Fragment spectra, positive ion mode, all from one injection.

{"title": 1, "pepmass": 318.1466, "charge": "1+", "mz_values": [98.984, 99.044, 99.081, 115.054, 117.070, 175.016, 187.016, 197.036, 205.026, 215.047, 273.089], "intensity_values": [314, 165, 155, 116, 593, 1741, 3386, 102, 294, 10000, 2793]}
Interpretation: Neutral losses: C2H7N to 273.089. Ranked ion formulas (unconfirmed): C14H25NO5P+ (97% of fragment height); C19H21NNaO2+ (97% of fragment height). Top candidate: [M+H]+ of C14H24NO5P. If C14H25NO5P+: assigned ions: 273.089 C12H18O5P+, 215.047 C9H12O4P+, 187.016 C7H8O4P+, 175.016 C6H8O4P+, 117.070 C9H9+. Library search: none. RT 7.3 min.

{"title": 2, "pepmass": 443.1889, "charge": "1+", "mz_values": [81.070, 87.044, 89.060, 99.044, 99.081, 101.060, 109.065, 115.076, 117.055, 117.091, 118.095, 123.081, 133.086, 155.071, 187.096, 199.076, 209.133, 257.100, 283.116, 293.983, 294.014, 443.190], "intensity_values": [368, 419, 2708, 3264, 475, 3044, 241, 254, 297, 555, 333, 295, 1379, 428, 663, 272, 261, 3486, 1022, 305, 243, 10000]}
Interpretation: Likely formula C19H32O10 ([M+Na]+, ion C19H32NaO10+). RT 7.3 min.
Annotated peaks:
  81.070 C6H9+
  87.044 C4H7O2+
  89.060 C4H9O2+
  99.044 C5H7O2+
  99.081 C6H11O+
  101.060 C5H9O2+
  109.065 C7H9O+
  115.076 C6H11O2+
  117.055 C5H9O3+
  117.091 C6H13O2+
  123.081 C8H11O+
  133.086 C6H13O3+
  155.071 C8H11O3+
  187.096 C9H15O4+
  199.076 C13H11O2+
  209.133 C16H17+
  257.100 C10H18NaO6+
  283.116 C12H20NaO6+
  443.190 precursor

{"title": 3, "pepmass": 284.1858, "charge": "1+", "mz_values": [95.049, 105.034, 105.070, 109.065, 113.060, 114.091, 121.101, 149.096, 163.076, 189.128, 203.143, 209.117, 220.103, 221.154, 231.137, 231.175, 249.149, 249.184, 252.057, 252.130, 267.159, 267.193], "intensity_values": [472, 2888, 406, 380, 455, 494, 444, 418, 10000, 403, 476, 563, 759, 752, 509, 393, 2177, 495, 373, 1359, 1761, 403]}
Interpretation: Likely formula C15H22O4 ([M+NH4]+, ion C15H26NO4+). Much of the strong signal is not assigned to this ion. RT 7.3 min.

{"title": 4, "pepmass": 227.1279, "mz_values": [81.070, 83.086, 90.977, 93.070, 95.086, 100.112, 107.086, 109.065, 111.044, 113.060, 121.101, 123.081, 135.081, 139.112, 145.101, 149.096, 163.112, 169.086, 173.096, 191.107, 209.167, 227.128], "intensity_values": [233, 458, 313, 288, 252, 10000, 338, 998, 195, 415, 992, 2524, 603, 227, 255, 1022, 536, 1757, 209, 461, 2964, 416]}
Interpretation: Likely formula C12H18O4 ([M+H]+, ion C12H19O4+). Much of the strong signal is not assigned to this ion. RT 7.4 min.

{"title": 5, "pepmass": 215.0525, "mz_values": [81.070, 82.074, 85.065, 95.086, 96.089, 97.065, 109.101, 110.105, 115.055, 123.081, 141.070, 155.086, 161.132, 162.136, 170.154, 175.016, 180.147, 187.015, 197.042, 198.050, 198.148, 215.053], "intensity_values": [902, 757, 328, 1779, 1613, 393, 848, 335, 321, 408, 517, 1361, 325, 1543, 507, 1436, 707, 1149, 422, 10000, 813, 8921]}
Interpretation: Best ion formula, uncertain: C13H11OS+. RT 7.4 min.
Annotated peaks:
  141.070 C11H9+
  155.086 C12H11+
  197.042 C13H9S+
  198.050 C13H10S+•
  215.053 precursor
Candidates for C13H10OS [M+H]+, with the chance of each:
  9H-thioxanthene 10-oxide, O=S1c2ccccc2Cc2ccccc21: 22%
  1-methyldibenzothiophene 5-oxide, Cc1cccc2c1-c1ccccc1S2=O: 4%
  other: 74%

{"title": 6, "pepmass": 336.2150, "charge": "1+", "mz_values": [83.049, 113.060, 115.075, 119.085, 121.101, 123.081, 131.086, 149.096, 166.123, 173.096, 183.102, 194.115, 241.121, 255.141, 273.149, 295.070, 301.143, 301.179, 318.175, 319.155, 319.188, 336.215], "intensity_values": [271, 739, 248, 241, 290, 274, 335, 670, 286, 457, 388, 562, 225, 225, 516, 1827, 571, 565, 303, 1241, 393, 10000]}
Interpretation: Best ion formula, uncertain: C17H31NNaO4+. This ion alone may not settle the call. RT 7.4 min.
Annotated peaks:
  83.049 C5H7O+
  113.060 C6H9O2+
  115.075 C6H11O2+
  119.085 C9H11+
  121.101 C9H13+
  123.081 C8H11O+
  131.086 C10H11+
  149.096 C10H13O+
  166.123 C10H16NO+
  173.096 C12H13O+
  183.102 C10H15O3+
  194.115 C9H17NNaO2+
  319.188 C17H28NaO4+
  336.215 precursor

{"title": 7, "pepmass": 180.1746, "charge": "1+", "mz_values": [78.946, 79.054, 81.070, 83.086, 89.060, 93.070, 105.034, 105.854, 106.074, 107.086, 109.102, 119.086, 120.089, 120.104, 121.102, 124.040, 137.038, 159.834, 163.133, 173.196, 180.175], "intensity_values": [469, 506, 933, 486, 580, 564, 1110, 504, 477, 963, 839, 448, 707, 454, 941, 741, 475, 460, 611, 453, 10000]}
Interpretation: Composition C12H22N+; not identified further. Possibly formed in the source. RT 7.5 min.

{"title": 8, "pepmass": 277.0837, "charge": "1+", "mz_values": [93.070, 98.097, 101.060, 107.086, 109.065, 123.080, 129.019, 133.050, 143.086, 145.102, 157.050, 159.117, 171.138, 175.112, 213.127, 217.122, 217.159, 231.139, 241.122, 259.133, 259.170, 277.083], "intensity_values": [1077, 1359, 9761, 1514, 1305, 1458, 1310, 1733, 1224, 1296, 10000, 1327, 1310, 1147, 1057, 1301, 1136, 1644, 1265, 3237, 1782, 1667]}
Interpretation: Best ion formula, uncertain: C13H18KO4+. This ion alone may not settle the call. RT 7.5 min.
Annotated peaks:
  93.070 C7H9+
  101.060 C5H9O2+
  107.086 C8H11+
  109.065 C7H9O+
  123.080 C8H11O+
  129.019 C5H5O4+
  133.050 C5H9O4+
  143.086 C11H11+
  145.102 C11H13+
  157.050 C7H9O4+
  159.117 C12H15+
  175.112 C12H15O+
  277.083 precursor

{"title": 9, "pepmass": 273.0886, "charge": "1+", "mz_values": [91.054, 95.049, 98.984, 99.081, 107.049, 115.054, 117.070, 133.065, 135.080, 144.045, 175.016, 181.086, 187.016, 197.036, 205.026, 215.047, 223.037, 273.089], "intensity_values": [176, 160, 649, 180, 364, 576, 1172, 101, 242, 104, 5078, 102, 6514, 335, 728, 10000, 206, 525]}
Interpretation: Best ion formula, uncertain: C12H18O5P+. RT 7.5 min.
Annotated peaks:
  98.984 H4O4P+
  115.054 C9H7+
  117.070 C9H9+
  175.016 C6H8O4P+
  187.016 C7H8O4P+
  205.026 C7H10O5P+
  215.047 C9H12O4P+
  273.089 precursor

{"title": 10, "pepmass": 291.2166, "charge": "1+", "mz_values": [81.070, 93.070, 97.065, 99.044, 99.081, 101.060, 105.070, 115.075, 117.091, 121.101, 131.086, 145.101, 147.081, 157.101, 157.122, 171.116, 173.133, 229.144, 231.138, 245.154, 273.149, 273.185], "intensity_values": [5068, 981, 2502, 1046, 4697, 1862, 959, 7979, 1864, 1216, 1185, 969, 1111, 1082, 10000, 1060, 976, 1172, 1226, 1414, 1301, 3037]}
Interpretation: Likely formula C15H30O5 ([M+H]+, ion C15H31O5+). RT 7.5 min.
Annotated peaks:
  81.070 C6H9+
  93.070 C7H9+
  97.065 C6H9O+
  99.044 C5H7O2+
  99.081 C6H11O+
  101.060 C5H9O2+
  105.070 C8H9+
  115.075 C6H11O2+
  117.091 C6H13O2+
  121.101 C9H13+
  131.086 C10H11+
  145.101 C11H13+
  147.081 C10H11O+
  157.101 C12H13+
  157.122 C9H17O2+
  173.133 C13H17+
  229.144 C12H21O4+

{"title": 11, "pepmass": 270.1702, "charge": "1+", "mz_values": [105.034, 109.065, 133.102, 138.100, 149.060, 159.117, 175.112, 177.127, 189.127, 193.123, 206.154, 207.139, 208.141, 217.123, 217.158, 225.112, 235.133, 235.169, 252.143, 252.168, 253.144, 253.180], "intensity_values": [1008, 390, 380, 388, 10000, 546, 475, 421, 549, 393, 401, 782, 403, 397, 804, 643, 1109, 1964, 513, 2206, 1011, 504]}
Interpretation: Likely formula C14H20O4 ([M+NH4]+, ion C14H24NO4+). Much of the strong signal is not assigned to this ion. RT 7.6 min.

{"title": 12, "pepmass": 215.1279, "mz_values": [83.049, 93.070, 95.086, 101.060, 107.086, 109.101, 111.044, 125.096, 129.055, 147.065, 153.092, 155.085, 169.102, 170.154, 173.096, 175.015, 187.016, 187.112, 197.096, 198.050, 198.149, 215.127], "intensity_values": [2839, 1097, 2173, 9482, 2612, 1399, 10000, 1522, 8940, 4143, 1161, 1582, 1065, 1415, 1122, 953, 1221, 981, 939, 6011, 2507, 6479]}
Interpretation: Likely formula C11H18O4 ([M+H]+, ion C11H19O4+). RT 7.6 min.
Annotated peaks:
  83.049 C5H7O+
  93.070 C7H9+
  95.086 C7H11+
  101.060 C5H9O2+
  107.086 C8H11+
  109.101 C8H13+
  111.044 C6H7O2+
  125.096 C8H13O+
  129.055 C6H9O3+
  147.065 C6H11O4+
  153.092 C9H13O2+
  215.127 precursor

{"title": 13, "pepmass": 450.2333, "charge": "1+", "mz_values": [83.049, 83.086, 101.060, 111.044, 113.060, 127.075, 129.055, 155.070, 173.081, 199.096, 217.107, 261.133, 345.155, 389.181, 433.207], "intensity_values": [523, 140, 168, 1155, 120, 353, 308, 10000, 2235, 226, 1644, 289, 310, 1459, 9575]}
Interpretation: [M+NH4]+ of C20H32O10, probably 1,4,7,14,17,20-hexaoxacyclohexacosane-8,13,21,26-tetrone, O=C1CCCCC(=O)OCCOCCOC(=O)CCCCC(=O)OCCOCCO1. RT 7.6 min.
Annotated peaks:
  83.049 C5H7O+
  111.044 C6H7O2+
  155.070 C8H11O3+
  173.081 C8H13O4+
  217.107 C10H17O5+
  389.181 C18H29O9+
  433.207 C20H33O10+
Candidates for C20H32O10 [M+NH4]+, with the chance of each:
  1,4,7,14,17,20-hexaoxacyclohexacosane-8,13,21,26-tetrone, O=C1CCCCC(=O)OCCOCCOC(=O)CCCCC(=O)OCCOCCO1: 73%
  other: 27%

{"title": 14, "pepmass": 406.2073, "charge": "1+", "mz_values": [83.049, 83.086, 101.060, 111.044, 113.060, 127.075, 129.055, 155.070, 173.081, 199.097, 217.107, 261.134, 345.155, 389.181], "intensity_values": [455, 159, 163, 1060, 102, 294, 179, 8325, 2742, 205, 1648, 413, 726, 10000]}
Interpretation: Tentatively 1,4,7,14,17-pentaoxacyclotricosane-8,13,18,23-tetrone, O=C1CCCCC(=O)OCCOC(=O)CCCCC(=O)OCCOCCO1 (C18H28O9, [M+NH4]+). RT 7.6 min.
Annotated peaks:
  83.049 C5H7O+
  111.044 C6H7O2+
  155.070 C8H11O3+
  173.081 C8H13O4+
  217.107 C10H17O5+
  261.134 C12H21O6+
  345.155 C16H25O8+
  389.181 C18H29O9+
Candidates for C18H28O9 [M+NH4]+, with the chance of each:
  1,4,7,14,17-pentaoxacyclotricosane-8,13,18,23-tetrone, O=C1CCCCC(=O)OCCOC(=O)CCCCC(=O)OCCOCCO1: 64%
  other: 36%

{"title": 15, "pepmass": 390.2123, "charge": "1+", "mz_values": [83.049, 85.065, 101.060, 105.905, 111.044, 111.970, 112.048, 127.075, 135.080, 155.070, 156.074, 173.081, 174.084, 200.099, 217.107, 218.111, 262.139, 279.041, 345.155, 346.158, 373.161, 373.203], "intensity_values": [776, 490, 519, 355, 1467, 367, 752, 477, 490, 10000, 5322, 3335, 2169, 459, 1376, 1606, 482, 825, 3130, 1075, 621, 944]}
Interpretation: Likely formula C18H28O8 ([M+NH4]+, ion C18H32NO8+). RT 7.7 min.
Annotated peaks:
  83.049 C5H7O+
  85.065 C5H9O+
  101.060 C5H9O2+
  111.044 C6H7O2+
  127.075 C7H11O2+
  135.080 C9H11O+
  155.070 C8H11O3+
  173.081 C8H13O4+
  217.107 C10H17O5+
  345.155 C16H25O8+

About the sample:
Source given for the study: environmental samples
Instrument: Q Exactive
Material: reef water dissolved organic matter
Setting: coral reef
Title: Moorea2021 Diel PearlJam Recharge
